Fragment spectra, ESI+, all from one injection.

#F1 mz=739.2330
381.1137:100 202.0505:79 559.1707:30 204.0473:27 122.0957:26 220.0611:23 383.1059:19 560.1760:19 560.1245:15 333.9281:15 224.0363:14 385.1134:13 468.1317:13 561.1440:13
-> Mass differences fit C6H12O6 to 559.1707. RT = 53 s

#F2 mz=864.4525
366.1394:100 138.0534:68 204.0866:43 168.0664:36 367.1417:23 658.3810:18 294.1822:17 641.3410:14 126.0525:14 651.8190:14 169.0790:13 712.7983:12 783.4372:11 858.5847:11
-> Small ions: 168.0664 C8H10NO3+. RT = 195 s

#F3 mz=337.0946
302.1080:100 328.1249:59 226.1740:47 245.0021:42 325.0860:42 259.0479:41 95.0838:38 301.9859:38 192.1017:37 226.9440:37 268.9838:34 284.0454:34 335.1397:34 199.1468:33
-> Mass differences fit C6H6 to 259.0479. RT = 260 s

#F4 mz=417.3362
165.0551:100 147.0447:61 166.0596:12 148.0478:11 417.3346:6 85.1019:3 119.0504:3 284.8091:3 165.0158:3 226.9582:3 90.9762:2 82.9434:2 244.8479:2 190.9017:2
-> Ion formula C27H45O3+; adduct and structure open. This scan alone may not settle the call. Confidence 0.92. RT = 536 s.
Peak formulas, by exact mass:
  147.0447 C9H7O2+
  165.0551 C9H9O3+
  417.3346 C27H45O3+ (precursor)
Ranked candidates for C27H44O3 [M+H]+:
  3-(4-octadecoxyphenyl)prop-2-enoic acid, CCCCCCCCCCCCCCCCCCOc1ccc(C=CC(=O)O)cc1: 12%
  not listed: 88%

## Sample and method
Source: Homo sapiens
MS platform: impact
Clinical group: healthy
Extract: ethanol-water (9:1)
Material: feces
Method: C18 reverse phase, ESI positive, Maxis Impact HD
Time: day 12
Data set: Malawi Legume Study
MassIVE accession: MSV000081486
